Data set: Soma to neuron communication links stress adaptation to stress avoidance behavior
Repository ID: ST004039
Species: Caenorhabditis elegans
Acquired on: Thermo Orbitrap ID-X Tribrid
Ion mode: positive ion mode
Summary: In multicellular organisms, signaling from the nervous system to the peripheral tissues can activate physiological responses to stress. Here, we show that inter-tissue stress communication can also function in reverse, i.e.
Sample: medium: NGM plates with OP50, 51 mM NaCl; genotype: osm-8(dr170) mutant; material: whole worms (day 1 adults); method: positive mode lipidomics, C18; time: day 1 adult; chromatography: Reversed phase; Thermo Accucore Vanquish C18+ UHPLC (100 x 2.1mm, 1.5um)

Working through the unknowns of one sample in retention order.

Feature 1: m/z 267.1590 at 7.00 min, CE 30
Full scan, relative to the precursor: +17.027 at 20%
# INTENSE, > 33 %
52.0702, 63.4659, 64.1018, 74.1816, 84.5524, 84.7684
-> Best ion formula, uncertain: C15H23O4+. A better scan would help confirm this. Much of the strong signal is not assigned to this ion.

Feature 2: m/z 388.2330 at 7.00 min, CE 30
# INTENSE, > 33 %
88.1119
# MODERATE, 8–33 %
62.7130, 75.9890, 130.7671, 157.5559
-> Best ion formula, uncertain: C19H34NO7+. A better scan would help confirm this. The spectrum may be mixed.
Annotated peaks: 88.1119: C5H14N+

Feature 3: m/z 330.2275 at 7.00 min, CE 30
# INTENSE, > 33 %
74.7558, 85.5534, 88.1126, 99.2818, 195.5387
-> Best ion formula, uncertain: C17H32NO5+. A better scan would help confirm this. Much of the strong signal is not assigned to this ion. The spectrum may be mixed.

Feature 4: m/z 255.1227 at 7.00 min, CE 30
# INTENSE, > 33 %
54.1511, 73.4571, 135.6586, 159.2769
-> Best ion formula, uncertain: C13H19O5+. A better scan would help confirm this. Much of the strong signal is not assigned to this ion. The spectrum may be mixed.

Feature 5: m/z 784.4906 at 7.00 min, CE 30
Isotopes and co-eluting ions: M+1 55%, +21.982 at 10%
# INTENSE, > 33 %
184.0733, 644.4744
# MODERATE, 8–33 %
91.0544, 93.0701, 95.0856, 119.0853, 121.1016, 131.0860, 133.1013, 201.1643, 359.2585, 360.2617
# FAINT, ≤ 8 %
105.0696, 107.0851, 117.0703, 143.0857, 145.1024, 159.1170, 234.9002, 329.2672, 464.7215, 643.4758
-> Ion formula C45H71NO8P+; adduct and structure open. Likely class: Glycerophospholipids. A better scan would help confirm this.
Annotated peaks: 359.2585: C23H35O3+; 329.2672: C19H37O4+; 201.1643: C15H21+; 184.0733: C5H15NO4P+; 159.1170: C12H15+; 143.0857: C11H11+; 133.1013: C10H13+; 131.0860: C10H11+; 121.1016: C9H13+; 119.0853: C9H11+; 117.0703: C9H9+; 107.0851: C8H11+; 105.0696: C8H9+; 95.0856: C7H11+; 93.0701: C7H9+; 91.0544: C7H7+

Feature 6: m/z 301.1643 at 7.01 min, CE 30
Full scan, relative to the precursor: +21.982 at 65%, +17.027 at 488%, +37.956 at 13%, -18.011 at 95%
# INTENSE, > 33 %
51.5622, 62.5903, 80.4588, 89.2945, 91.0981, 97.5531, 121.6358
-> Ion formula C15H25O6+; adduct and structure open. This ion alone may not settle the call. Much of the strong signal is not assigned to this ion.

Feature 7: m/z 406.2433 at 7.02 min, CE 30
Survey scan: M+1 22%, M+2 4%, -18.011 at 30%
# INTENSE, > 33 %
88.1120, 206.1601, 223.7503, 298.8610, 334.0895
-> Best ion formula, uncertain: C19H36NO8+. A better scan would help confirm this. Much of the strong signal is not assigned to this ion.

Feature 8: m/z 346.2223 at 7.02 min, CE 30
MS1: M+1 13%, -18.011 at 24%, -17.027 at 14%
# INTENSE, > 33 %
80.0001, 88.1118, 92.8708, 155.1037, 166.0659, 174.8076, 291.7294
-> Best ion formula, uncertain: C17H32NO6+. A better scan would help confirm this. Much of the strong signal is not assigned to this ion.

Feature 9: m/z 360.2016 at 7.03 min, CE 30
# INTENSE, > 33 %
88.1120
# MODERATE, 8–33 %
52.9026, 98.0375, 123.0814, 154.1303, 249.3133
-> Best ion formula, uncertain: C17H30NO7+. This ion alone may not settle the call. The spectrum may be mixed.

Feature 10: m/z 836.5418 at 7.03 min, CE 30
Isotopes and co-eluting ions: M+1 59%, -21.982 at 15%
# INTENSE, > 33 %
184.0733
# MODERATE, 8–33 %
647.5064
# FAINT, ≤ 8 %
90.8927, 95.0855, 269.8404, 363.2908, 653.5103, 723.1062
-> Likely the lipid PS 40:6 (C46H78NO10P, [M+H]+). A better scan would help confirm this.
Annotated peaks: 184.0733: C5H15NO4P+; 95.0855: C7H11+

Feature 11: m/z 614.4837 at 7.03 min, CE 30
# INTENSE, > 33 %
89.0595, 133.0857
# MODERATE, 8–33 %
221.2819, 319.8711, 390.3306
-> Ion C31H68NO10+, likely [M+NH4]+ of C31H64O10; structure open.
Annotated peaks: 133.0857: C6H13O3+; 89.0595: C4H9O2+
Structure candidates for C31H64O10 [M+NH4]+, most likely first: CCCCCCCCCCCCCOCCOCCOCCOCCOCCOCCOCCOCCOCCO, p=0.26; something else, p=0.74

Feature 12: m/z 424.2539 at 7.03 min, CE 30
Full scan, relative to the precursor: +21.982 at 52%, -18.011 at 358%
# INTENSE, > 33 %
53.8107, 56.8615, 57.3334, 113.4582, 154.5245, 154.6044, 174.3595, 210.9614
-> Best ion formula, uncertain: C19H38NO9+. This ion alone may not settle the call. Much of the strong signal is not assigned to this ion.

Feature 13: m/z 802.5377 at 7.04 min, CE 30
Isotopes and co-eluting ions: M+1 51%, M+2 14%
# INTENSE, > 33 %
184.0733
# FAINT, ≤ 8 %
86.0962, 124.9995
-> Ion C46H77NO8P+, likely [M+H]+ of C46H76NO8P; structure open. Likely class: Glycerophospholipids.
Annotated peaks: 184.0733: C5H15NO4P+

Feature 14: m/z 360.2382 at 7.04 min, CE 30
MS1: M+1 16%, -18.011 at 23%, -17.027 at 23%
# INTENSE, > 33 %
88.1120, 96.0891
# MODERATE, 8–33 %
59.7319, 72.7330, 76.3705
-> Best ion formula, uncertain: C18H34NO6+. A better scan would help confirm this. Much of the strong signal is not assigned to this ion.

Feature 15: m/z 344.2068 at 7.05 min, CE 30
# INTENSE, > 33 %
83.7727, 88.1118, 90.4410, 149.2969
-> Best ion formula, uncertain: C17H30NO6+. This ion alone may not settle the call. Much of the strong signal is not assigned to this ion. The spectrum may be mixed.

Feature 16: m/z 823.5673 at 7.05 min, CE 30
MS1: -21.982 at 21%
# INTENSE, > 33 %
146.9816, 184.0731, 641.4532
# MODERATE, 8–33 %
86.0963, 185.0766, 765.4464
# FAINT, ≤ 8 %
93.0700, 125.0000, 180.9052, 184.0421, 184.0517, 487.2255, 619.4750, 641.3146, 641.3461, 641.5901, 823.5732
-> A weak lead: PC 38:6;O, C46H80NO9P, [M+H]+. The selected precursor is its M+1 isotope peak.
